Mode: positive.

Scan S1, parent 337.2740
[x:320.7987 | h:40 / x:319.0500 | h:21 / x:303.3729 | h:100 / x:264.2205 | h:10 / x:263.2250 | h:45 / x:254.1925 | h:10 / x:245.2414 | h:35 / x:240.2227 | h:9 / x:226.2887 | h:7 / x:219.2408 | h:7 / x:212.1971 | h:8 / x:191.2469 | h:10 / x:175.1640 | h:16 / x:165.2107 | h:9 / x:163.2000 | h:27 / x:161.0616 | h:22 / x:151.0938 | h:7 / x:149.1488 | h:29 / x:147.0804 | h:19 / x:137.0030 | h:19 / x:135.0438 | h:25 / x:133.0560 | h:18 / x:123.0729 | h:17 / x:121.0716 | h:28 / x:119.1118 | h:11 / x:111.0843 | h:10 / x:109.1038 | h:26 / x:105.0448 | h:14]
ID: Tentative composition C21H37O3+. A better scan would help confirm this. Much of the strong signal is not assigned to this ion. Eluted at 50.3 min. Collision energy 35.

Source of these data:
Listed for the study as a whole: Jatropha curcas, blank sample
Acquired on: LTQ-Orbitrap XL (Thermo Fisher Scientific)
Run details: organism: Jatropha curcas; dev stage: stage 2; tissue: fruit; isolate: KDRI2022_SE15_JC0002
Data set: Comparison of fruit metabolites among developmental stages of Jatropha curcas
